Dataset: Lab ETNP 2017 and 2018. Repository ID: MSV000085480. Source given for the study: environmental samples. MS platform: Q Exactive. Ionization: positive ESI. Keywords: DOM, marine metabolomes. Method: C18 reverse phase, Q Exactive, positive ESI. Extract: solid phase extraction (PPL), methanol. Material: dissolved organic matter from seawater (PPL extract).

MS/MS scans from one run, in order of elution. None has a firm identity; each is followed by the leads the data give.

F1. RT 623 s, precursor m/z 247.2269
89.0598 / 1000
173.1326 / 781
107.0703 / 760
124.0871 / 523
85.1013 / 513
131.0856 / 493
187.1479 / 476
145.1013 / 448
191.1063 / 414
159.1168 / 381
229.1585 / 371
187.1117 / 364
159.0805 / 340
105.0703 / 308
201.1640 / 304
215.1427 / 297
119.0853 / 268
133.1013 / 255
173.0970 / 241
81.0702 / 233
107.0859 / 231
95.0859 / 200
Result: [M+H]+ of C14H30O3; a weak lead is 2-(2-decoxyethoxy)ethanol, CCCCCCCCCCOCCOCCO or something close to it.

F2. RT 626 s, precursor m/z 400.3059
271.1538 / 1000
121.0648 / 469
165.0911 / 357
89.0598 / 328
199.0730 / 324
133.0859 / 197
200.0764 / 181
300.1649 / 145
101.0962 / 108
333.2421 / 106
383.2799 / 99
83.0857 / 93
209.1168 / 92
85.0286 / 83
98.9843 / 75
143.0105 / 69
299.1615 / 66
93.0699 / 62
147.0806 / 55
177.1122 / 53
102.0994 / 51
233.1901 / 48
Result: [M+NH4]+ of C22H38O5; a weak lead is Triton X-45(n=4), CC(C)(C)CC(C)(C)c1ccc(OCCOCCOCCOCCO)cc1 or something close to it.
Structure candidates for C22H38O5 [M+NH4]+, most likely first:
- 0.35 Triton X-45(n=4), CC(C)(C)CC(C)(C)c1ccc(OCCOCCOCCOCCO)cc1
- 0.65 other
Annotated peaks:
- m/z 383.2799 C22H39O5+
- m/z 333.2421 C21H33O3+
- m/z 271.1538 C14H23O5+
- m/z 209.1168 C12H17O3+
- m/z 165.0911 C10H13O2+
- m/z 147.0806 C10H11O+
- m/z 121.0648 C8H9O+
- m/z 101.0962 C6H13O+
- m/z 93.0699 C7H9+
- m/z 85.0286 C4H5O2+
- m/z 83.0857 C6H11+

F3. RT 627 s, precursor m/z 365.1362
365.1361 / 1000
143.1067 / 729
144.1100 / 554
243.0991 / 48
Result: C20H22NaO5+; most likely C20H22O5 as [M+Na]+. No structure assigned. This scan alone may not settle the call.
Annotated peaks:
- m/z 365.1361 C20H22NaO5+ (precursor)
- m/z 243.0991 C13H16NaO3+
- m/z 143.1067 C8H15O2+

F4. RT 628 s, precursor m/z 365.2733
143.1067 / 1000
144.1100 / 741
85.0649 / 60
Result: Small ions: 143.1067 C8H15O2+, 85.0649 C5H9O+.

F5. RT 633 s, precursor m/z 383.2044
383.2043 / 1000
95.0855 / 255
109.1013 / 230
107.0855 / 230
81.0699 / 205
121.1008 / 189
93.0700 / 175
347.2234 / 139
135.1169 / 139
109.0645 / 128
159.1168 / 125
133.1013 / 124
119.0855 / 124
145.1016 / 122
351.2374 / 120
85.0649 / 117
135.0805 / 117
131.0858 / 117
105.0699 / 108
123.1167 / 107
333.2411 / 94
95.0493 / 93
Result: C18H32NaO7+; most likely C18H32O7 as [M+Na]+. No structure assigned. This ion alone may not settle the call.
Annotated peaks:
- m/z 383.2043 C18H32NaO7+ (precursor)
- m/z 159.1168 C12H15+
- m/z 135.1169 C10H15+
- m/z 135.0805 C9H11O+
- m/z 131.0858 C10H11+
- m/z 123.1167 C9H15+
- m/z 121.1008 C9H13+
- m/z 119.0855 C9H11+
- m/z 109.1013 C8H13+
- m/z 109.0645 C7H9O+
- m/z 107.0855 C8H11+
- m/z 105.0699 C8H9+
- m/z 95.0855 C7H11+
- m/z 95.0493 C6H7O+
- m/z 93.0700 C7H9+
- m/z 85.0649 C5H9O+
- m/z 81.0699 C6H9+

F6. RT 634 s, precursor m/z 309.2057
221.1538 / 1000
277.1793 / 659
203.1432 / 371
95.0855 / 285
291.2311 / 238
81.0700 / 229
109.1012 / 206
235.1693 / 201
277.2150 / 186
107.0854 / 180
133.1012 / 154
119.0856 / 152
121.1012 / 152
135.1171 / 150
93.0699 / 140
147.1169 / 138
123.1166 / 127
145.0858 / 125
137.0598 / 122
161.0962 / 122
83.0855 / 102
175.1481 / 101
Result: Best ion formula, uncertain: C18H29O4+.
Annotated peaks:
- m/z 277.1793 C17H25O3+
- m/z 235.1693 C15H23O2+
- m/z 221.1538 C14H21O2+
- m/z 203.1432 C14H19O+
- m/z 175.1481 C13H19+
- m/z 161.0962 C11H13O+
- m/z 147.1169 C11H15+
- m/z 137.0598 C8H9O2+
- m/z 135.1171 C10H15+
- m/z 123.1166 C9H15+
- m/z 121.1012 C9H13+
- m/z 119.0856 C9H11+
- m/z 109.1012 C8H13+
- m/z 107.0854 C8H11+
- m/z 95.0855 C7H11+
- m/z 93.0699 C7H9+
- m/z 83.0855 C6H11+
- m/z 81.0700 C6H9+

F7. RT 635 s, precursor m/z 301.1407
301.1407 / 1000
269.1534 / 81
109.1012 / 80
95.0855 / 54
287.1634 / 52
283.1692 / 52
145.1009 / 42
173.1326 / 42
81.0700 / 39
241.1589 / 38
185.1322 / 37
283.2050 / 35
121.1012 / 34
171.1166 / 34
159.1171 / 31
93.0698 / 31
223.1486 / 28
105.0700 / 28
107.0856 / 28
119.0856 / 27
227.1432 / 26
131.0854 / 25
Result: C16H22NaO4+; most likely C16H22O4 as [M+Na]+. No structure assigned.
Annotated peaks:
- m/z 301.1407 C16H22NaO4+ (precursor)
- m/z 227.1432 C16H19O+
- m/z 185.1322 C14H17+
- m/z 173.1326 C13H17+
- m/z 171.1166 C13H15+
- m/z 159.1171 C12H15+
- m/z 131.0854 C10H11+
- m/z 121.1012 C9H13+
- m/z 119.0856 C9H11+
- m/z 109.1012 C8H13+
- m/z 107.0856 C8H11+
- m/z 105.0700 C8H9+
- m/z 95.0855 C7H11+
- m/z 93.0698 C7H9+
- m/z 81.0700 C6H9+

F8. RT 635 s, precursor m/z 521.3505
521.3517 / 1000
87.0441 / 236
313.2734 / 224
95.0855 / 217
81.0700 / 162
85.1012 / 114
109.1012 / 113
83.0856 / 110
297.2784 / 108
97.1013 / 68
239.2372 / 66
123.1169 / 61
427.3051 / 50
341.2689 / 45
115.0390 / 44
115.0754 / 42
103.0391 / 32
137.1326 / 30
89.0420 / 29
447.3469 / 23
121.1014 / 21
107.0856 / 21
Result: Formula candidates: C27H53O7S+ (score 0.28, explains 97%). Small ions: 137.1326 C10H17+, 123.1169 C9H15+, 121.1014 C9H13+, 115.0754 C6H11O2+, 115.0390 C5H7O3+, 109.1012 C8H13+, 107.0856 C8H11+, 103.0391 C4H7O3+, 97.1013 C7H13+, 95.0855 C7H11+, 87.0441 C4H7O2+, 85.1012 C6H13+, 83.0856 C6H11+, 81.0700 C6H9+.
